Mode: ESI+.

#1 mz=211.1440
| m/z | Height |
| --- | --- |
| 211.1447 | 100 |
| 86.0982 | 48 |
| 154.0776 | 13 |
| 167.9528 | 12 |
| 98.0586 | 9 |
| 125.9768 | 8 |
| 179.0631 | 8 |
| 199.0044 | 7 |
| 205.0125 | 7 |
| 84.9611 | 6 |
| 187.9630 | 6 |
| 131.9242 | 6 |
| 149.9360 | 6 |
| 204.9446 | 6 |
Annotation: The ion is C11H19N2O2+. This scan alone may not settle the call. It comes off at 12.5 min.

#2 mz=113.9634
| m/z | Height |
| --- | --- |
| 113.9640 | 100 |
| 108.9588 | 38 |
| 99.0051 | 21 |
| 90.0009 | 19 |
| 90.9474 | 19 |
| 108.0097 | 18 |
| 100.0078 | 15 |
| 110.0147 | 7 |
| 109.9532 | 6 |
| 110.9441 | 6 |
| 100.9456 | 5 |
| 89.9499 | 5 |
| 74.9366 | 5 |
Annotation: Reads as iron adduct ion (FeC2H4NO+). This scan alone may not settle the call. Confidence 0.94. It comes off at 11.6 min.

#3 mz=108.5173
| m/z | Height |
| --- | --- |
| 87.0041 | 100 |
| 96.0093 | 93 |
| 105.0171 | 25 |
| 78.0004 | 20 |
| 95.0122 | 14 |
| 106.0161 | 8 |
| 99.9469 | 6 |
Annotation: Formula: undetermined. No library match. It comes off at 11.6 min.

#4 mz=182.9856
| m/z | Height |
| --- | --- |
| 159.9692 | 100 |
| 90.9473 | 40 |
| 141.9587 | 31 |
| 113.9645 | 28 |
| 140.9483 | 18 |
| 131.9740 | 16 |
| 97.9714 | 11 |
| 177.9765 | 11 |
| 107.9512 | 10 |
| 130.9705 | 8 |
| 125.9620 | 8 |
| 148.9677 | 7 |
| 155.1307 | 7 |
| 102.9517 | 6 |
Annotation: Reads as inorganic or metal-containing ion. Confidence 0.80. It comes off at 12.6 min.

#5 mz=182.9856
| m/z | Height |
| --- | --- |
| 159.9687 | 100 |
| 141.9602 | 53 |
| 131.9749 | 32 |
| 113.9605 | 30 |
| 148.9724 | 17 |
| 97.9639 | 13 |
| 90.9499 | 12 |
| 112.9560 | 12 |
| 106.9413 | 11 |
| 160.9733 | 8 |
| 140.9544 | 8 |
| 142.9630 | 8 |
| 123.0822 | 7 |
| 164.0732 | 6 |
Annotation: Reads as inorganic or metal-containing ion. Confidence 0.80. It comes off at 10.7 min.

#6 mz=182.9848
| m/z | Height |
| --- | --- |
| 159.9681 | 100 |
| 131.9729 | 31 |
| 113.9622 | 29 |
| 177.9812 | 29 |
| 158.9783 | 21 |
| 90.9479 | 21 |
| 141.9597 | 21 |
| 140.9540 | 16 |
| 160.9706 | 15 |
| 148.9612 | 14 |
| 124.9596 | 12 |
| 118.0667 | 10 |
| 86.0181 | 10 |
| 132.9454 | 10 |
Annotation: Reads as inorganic or metal-containing ion. This scan alone may not settle the call. Confidence 0.78. It comes off at 11.5 min.

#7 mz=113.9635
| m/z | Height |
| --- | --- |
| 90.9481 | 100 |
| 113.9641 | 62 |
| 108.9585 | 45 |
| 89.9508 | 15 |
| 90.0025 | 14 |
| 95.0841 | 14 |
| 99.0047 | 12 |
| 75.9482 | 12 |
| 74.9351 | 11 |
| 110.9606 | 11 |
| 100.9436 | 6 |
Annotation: Reads as inorganic or metal-containing ion. Confidence 0.80. It comes off at 11.6 min.

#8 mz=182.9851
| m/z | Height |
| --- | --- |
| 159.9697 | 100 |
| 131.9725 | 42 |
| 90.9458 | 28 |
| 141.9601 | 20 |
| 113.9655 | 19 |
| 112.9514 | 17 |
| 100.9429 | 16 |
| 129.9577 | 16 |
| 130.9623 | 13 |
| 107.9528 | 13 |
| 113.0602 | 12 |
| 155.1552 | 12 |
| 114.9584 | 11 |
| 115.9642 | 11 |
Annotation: Reads as inorganic or metal-containing ion. Confidence 0.80. It comes off at 11.4 min.

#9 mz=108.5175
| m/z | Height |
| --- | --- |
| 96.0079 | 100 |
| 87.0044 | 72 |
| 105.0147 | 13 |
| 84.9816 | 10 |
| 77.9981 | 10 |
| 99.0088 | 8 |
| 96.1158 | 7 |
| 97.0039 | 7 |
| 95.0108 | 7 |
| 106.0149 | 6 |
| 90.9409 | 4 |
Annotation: Formula: undetermined. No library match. It comes off at 11.6 min.

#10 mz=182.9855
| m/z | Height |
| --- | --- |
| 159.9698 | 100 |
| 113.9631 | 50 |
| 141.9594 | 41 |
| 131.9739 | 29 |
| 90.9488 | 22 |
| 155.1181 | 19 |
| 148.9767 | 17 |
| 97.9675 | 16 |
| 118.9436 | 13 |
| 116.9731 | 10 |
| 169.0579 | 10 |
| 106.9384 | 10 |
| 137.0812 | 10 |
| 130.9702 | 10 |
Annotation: Reads as inorganic or metal-containing ion. Confidence 0.80. It comes off at 11.2 min.

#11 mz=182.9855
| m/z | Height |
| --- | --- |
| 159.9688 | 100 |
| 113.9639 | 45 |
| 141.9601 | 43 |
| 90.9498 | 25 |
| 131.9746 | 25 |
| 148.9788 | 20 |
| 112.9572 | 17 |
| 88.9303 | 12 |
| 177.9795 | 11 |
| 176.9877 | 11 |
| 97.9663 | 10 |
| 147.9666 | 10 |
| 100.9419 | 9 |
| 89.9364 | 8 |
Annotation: Reads as inorganic or metal-containing ion. Confidence 0.80. It comes off at 12.6 min.

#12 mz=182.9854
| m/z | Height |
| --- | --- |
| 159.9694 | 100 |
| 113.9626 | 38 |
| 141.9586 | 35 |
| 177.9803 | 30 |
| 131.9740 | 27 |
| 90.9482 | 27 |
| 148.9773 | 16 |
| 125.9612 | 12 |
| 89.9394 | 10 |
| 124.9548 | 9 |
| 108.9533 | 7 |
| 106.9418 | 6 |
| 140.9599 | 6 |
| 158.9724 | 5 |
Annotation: Reads as inorganic or metal-containing ion. This scan alone may not settle the call. Confidence 0.78. It comes off at 10.7 min.

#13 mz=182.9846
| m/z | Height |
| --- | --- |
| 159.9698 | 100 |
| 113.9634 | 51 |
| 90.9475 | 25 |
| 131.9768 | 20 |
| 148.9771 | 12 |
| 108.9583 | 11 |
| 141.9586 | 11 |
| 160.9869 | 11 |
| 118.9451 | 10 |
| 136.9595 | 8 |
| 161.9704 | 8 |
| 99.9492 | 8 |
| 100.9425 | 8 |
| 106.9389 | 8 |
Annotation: Reads as inorganic or metal-containing ion. This scan alone may not settle the call. Confidence 0.78. It comes off at 12.5 min.

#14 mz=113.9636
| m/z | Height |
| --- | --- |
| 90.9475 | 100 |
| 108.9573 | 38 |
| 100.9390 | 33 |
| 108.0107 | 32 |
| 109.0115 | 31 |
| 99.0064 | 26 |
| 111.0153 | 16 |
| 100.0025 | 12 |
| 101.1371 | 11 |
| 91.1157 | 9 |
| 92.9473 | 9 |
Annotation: Reads as inorganic or metal-containing ion. Confidence 0.80. It comes off at 12.3 min.

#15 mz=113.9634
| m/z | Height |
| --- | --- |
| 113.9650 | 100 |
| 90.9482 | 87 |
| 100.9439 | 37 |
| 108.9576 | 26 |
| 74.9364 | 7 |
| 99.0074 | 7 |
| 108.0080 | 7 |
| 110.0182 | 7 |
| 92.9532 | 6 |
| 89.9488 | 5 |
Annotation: Reads as inorganic or metal-containing ion. Confidence 0.80. It comes off at 12.5 min.

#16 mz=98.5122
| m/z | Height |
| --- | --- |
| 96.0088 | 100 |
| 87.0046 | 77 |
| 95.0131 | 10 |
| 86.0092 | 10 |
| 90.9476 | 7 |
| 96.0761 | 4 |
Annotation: Formula: undetermined. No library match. It comes off at 12.6 min.

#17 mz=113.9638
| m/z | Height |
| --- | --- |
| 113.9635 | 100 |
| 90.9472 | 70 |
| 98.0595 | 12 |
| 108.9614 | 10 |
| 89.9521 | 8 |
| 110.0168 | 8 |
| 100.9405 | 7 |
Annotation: Reads as iron adduct ion (FeC2H4NO+). Confidence 0.96. It comes off at 12.5 min.

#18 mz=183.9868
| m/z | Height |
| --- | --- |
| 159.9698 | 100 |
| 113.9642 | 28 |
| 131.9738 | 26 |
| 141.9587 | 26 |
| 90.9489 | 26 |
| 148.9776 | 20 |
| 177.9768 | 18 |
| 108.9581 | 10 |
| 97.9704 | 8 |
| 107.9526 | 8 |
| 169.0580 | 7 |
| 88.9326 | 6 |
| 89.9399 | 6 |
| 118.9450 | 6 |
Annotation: Reads as inorganic or metal-containing ion. Confidence 0.80. It comes off at 12.6 min.

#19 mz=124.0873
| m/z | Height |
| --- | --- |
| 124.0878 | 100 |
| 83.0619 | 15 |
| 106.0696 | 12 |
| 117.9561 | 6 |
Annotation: The ion is C6H10N3+. This scan alone may not settle the call. It comes off at 11.7 min.

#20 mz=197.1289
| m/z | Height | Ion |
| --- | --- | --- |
| 197.1279 | 100 | C10H17N2O2+ precursor |
| 98.0594 | 31 | C5H8NO+ loss of C5H9NO |
| 154.0732 | 29 |  |
| 154.9618 | 14 |  |
| 169.1325 | 10 | C9H17N2O+ loss of CO |
| 166.0148 | 9 |  |
| 113.0956 | 7 | C7H13O+ loss of C3H4N2O |
| 85.9464 | 6 |  |
| 146.9783 | 5 |  |
| 118.9397 | 4 |  |
Annotation: C10H17N2O2+; most likely C10H16N2O2 as [M+H]+. No structure assigned. Confidence 0.72. It comes off at 11.4 min.
Candidates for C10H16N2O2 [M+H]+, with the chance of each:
  Akodionine, CC(C)C1NC(=O)N2C(=O)CCCC12 (0.10)
  5-methoxy-1-methyl-3-(2-methylpropyl)pyrazin-2-one, COc1cn(C)c(=O)c(CC(C)C)n1 (0.03)
  other (0.87)

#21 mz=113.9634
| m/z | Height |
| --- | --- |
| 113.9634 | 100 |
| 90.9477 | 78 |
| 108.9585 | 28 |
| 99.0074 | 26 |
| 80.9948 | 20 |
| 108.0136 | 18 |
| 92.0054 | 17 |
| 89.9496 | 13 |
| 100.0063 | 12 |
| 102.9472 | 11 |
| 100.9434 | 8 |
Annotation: Reads as inorganic or metal-containing ion. Confidence 0.80. It comes off at 11.6 min.

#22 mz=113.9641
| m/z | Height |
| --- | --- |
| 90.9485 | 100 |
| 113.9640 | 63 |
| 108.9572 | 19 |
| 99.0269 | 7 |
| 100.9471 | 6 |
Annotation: Reads as iron adduct ion (FeC2H4NO+). Confidence 0.96. It comes off at 11.1 min.

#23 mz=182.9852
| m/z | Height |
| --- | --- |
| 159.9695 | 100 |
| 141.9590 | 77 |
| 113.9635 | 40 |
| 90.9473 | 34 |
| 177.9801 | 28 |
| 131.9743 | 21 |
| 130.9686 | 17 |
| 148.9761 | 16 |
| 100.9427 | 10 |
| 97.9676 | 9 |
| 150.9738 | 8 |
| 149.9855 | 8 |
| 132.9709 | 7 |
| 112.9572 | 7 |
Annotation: Reads as inorganic or metal-containing ion. Confidence 0.80. It comes off at 10.7 min.

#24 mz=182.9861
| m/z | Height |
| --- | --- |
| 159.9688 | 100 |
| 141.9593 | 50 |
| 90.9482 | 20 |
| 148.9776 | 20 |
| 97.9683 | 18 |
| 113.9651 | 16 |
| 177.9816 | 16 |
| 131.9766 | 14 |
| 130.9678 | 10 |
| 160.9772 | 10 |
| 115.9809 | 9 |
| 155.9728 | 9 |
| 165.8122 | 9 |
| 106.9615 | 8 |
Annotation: Tentative composition C9H4NaOS+. This scan alone may not settle the call. Some main peaks are unassigned, so the spectrum may be mixed. It comes off at 11.2 min.

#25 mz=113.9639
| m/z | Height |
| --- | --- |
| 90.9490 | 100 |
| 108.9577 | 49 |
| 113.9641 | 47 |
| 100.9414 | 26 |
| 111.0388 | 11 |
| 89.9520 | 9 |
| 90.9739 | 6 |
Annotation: Reads as inorganic or metal-containing ion. Confidence 0.80. It comes off at 11.2 min.

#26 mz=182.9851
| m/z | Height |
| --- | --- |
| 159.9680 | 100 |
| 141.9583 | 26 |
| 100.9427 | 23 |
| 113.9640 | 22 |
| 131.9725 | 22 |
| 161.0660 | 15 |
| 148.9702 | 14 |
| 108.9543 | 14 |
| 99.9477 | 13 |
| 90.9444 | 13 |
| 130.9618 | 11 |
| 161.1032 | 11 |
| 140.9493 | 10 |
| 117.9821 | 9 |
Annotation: Reads as inorganic or metal-containing ion. This scan alone may not settle the call. Confidence 0.78. It comes off at 11.4 min.

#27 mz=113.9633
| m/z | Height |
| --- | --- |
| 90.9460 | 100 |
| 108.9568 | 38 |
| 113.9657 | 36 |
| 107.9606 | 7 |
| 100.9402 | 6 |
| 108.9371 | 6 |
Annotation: Reads as iron adduct ion (FeC2H4NO+). This scan alone may not settle the call. Confidence 0.94. It comes off at 11.5 min.

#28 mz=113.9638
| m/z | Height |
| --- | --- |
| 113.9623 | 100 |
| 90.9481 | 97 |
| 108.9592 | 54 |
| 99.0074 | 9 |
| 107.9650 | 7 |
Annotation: Reads as iron adduct ion (FeC2H4NO+). This scan alone may not settle the call. Confidence 0.94. It comes off at 11.1 min.

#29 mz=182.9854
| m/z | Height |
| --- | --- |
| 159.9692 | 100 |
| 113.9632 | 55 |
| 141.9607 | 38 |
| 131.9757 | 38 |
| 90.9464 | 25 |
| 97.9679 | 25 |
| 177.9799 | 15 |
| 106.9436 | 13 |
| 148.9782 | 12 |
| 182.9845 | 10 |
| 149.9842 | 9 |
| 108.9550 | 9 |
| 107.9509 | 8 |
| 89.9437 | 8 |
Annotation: Reads as inorganic or metal-containing ion. Confidence 0.80. It comes off at 12.6 min.

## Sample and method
Source given for the study: Escherichia coli
MS platform: maXis 4G
Study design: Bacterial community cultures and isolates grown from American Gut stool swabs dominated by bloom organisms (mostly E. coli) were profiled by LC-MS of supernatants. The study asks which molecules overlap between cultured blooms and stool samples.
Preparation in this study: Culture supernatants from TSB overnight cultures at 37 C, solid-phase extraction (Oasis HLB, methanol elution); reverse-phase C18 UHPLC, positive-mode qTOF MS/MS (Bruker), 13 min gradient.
Extract: solid-phase extraction, methanol eluate
Medium: tryptic soy broth
Material: culture supernatant
Title: AMG Bloom Attack
Repository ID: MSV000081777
